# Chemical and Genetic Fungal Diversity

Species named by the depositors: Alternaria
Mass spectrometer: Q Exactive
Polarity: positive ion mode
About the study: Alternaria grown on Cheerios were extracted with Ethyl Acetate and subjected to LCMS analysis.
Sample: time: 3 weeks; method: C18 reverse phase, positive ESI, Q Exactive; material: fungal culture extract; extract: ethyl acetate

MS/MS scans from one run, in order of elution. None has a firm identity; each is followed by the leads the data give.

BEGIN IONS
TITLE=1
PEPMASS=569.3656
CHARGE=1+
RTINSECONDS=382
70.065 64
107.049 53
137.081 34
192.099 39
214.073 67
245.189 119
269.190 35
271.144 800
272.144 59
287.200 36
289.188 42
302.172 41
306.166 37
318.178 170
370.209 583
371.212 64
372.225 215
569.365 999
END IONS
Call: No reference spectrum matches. No formula scored well. Small ions: 107.049 C7H7O+, 70.065 C4H8N+.

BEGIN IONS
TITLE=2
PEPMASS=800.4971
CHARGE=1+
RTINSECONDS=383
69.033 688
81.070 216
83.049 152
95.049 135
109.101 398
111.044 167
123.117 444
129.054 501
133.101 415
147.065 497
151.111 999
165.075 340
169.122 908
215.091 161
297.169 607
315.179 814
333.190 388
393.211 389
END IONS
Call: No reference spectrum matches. No formula scored well. Small ions: 169.122 C10H17O2+, 165.075 C6H13O5+, 151.111 C10H15O+, 147.065 C6H11O4+, 133.101 C10H13+, 129.054 C6H9O3+, 123.117 C9H15+, 111.044 C6H7O2+, 109.101 C8H13+, 95.049 C6H7O+, 83.049 C5H7O+, 81.070 C6H9+, 69.033 C4H5O+.

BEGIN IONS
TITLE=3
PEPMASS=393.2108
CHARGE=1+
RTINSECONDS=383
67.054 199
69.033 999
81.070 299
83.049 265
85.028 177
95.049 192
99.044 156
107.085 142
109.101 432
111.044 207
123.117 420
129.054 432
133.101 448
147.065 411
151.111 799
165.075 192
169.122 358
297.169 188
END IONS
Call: Likely formula C18H32O9 ([M+H]+, ion C18H33O9+).
Peak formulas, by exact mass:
67.054 C5H7+
69.033 C4H5O+
81.070 C6H9+
83.049 C5H7O+
85.028 C4H5O2+
95.049 C6H7O+
99.044 C5H7O2+
107.085 C8H11+
109.101 C8H13+
111.044 C6H7O2+
123.117 C9H15+
129.054 C6H9O3+
133.101 C10H13+
147.065 C6H11O4+
151.111 C10H15O+
165.075 C6H13O5+
169.122 C10H17O2+
297.169 C16H25O5+ (C2H8O4 lost)

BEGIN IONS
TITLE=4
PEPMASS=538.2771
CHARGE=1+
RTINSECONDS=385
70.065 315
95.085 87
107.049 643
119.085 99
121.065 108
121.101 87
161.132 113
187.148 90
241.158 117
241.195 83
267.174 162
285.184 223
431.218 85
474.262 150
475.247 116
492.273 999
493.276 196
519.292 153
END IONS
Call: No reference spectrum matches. Tentative formulas, best first: C31H40NO7+ (86% of fragment height). Neutral losses: CH2O2 to 492.273, CH2O2 + H2O to 474.262. Small ions: 161.132 C12H17+, 121.101 C9H13+, 121.065 C8H9O+, 119.085 C9H11+, 107.049 C7H7O+, 95.085 C7H11+, 70.065 C4H8N+.

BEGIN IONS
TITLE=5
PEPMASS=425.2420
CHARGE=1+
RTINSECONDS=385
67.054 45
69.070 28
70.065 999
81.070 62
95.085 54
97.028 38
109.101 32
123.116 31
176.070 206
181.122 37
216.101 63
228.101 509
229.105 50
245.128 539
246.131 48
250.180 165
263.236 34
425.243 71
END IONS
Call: Likely formula C25H32N2O4 ([M+H]+, ion C25H33N2O4+).
Peak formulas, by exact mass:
67.054 C5H7+
70.065 C4H8N+
81.070 C6H9+
95.085 C7H11+
176.070 C10H10NO2+
216.101 C13H14NO2+
228.101 C14H14NO2+
245.128 C14H17N2O2+
250.180 C15H24NO2+
425.243 C25H33N2O4+ (precursor)

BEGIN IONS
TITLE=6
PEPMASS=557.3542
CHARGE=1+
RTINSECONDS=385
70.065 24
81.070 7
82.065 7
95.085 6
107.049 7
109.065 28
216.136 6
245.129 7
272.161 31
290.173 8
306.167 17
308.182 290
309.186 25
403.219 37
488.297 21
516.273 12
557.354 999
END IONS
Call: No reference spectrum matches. No formula scored well. Small ions: 109.065 C7H9O+, 70.065 C4H8N+.

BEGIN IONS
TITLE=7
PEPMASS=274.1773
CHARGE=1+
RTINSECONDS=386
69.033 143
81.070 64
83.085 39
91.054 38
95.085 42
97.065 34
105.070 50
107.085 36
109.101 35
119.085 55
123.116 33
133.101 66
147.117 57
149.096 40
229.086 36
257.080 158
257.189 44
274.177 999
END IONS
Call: Best ion formula, uncertain: C15H25NNaO2+. This ion alone may not settle the call.
Peak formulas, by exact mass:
69.033 C4H5O+
81.070 C6H9+
83.085 C6H11+
91.054 C7H7+
95.085 C7H11+
97.065 C6H9O+
105.070 C8H9+
107.085 C8H11+
109.101 C8H13+
119.085 C9H11+
123.116 C9H15+
133.101 C10H13+
147.117 C11H15+
149.096 C10H13O+
274.177 C15H25NNaO2+ (precursor)

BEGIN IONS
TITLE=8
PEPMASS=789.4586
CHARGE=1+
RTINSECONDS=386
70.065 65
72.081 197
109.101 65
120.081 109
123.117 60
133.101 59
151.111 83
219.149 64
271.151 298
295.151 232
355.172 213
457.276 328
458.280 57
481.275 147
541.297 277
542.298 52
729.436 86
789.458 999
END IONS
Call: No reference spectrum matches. No formula scored well. Neutral losses: C2H4O2 to 729.436. Small ions: 151.111 C10H15O+, 133.101 C10H13+, 123.117 C9H15+, 120.081 C8H10N+, 109.101 C8H13+, 72.081 C4H10N+, 70.065 C4H8N+.

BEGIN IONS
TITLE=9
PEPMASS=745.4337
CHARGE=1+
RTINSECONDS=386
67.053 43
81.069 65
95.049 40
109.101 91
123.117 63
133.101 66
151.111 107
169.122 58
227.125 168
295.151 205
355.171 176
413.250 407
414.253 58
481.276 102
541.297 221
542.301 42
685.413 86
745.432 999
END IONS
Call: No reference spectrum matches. No formula scored well. Neutral losses: C2H4O2 to 685.413. Small ions: 169.122 C10H17O2+, 151.111 C10H15O+, 133.101 C10H13+, 123.117 C9H15+, 109.101 C8H13+, 95.049 C6H7O+.

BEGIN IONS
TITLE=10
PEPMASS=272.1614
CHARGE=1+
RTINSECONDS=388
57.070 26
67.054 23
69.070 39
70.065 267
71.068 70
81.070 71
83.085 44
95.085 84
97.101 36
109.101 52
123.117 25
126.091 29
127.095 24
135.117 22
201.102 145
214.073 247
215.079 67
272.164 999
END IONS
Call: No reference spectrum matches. No formula scored well. Small ions: 135.117 C10H15+, 126.091 C7H12NO+, 123.117 C9H15+, 109.101 C8H13+, 97.101 C7H13+, 95.085 C7H11+, 83.085 C6H11+, 81.070 C6H9+, 70.065 C4H8N+, 69.070 C5H9+, 67.054 C5H7+, 57.070 C4H9+.

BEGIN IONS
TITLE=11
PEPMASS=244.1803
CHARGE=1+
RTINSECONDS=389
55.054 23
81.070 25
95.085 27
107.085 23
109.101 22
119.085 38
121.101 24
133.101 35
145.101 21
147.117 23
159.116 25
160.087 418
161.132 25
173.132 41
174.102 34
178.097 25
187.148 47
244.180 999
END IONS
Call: Best ion formula, uncertain: C15H22N3+.
Peak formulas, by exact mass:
55.054 C4H7+
81.070 C6H9+
95.085 C7H11+
107.085 C8H11+
109.101 C8H13+
119.085 C9H11+
121.101 C9H13+
133.101 C10H13+
145.101 C11H13+ (C4H9N3 lost)
147.117 C11H15+ (C4H7N3 lost)
159.116 C12H15+ (C3H7N3 lost)
160.087 C9H10N3+ (C6H12 lost)
161.132 C12H17+ (C3H5N3 lost)
173.132 C13H17+ (C2H5N3 lost)
174.102 C10H12N3+ (C5H10 lost)
187.148 C14H19+ (CH3N3 lost)
244.180 C15H22N3+ (precursor)

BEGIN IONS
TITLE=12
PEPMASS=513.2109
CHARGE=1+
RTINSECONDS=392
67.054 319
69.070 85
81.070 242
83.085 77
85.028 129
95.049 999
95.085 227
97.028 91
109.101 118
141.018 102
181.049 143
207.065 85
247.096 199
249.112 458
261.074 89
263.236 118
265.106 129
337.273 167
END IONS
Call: Likely formula C29H28N4O5 ([M+H]+, ion C29H29N4O5+). This scan alone may not settle the call.
Peak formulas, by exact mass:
67.054 C5H7+
69.070 C5H9+
81.070 C6H9+
83.085 C6H11+
85.028 C4H5O2+
95.049 C6H7O+
95.085 C7H11+
97.028 C5H5O2+
109.101 C8H13+
141.018 C6H5O4+
181.049 C9H9O4+
207.065 C11H11O4+
247.096 C14H15O4+
249.112 C14H17O4+
265.106 C14H17O5+

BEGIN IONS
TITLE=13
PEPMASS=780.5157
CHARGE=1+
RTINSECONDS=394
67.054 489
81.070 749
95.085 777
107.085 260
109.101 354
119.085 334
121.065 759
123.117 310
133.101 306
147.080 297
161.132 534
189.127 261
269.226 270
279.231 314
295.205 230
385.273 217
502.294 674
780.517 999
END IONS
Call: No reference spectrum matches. No formula scored well. Small ions: 161.132 C12H17+, 133.101 C10H13+, 123.117 C9H15+, 121.065 C8H9O+, 119.085 C9H11+, 109.101 C8H13+, 107.085 C8H11+, 95.085 C7H11+, 81.070 C6H9+, 67.054 C5H7+.

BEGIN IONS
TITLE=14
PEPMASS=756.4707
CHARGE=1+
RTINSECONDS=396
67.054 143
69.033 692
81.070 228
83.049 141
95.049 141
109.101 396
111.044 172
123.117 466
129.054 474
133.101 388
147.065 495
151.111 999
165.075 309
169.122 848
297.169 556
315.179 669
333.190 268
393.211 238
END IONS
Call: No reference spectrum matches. Tentative formulas, best first: C36H70NO15+ (100% of fragment height). Small ions: 169.122 C10H17O2+, 165.075 C6H13O5+, 151.111 C10H15O+, 147.065 C6H11O4+, 133.101 C10H13+, 129.054 C6H9O3+, 123.117 C9H15+, 111.044 C6H7O2+, 109.101 C8H13+, 95.049 C6H7O+, 83.049 C5H7O+, 81.070 C6H9+, 69.033 C4H5O+, 67.054 C5H7+.

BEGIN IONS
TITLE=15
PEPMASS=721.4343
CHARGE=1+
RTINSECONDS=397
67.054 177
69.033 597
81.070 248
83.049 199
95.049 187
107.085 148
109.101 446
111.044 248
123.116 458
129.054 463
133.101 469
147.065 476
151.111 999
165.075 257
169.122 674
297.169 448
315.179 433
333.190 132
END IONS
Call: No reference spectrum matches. Tentative formulas, best first: C36H65O14+ (100% of fragment height); C40H67O7P2+ (100% of fragment height). Top candidate: [M+H]+ of C36H64O14. Assuming C36H65O14+: peaks explained: 333.190 C16H29O7+, 315.179 C16H27O6+, 297.169 C16H25O5+, 169.122 C10H17O2+, 165.075 C6H13O5+, 151.111 C10H15O+, 147.065 C6H11O4+, 133.101 C10H13+, 129.054 C6H9O3+, 123.116 C9H15+, 111.044 C6H7O2+, 109.101 C8H13+, 107.085 C8H11+, 95.049 C6H7O+, 83.049 C5H7O+, 81.070 C6H9+, 69.033 C4H5O+, 67.054 C5H7+.
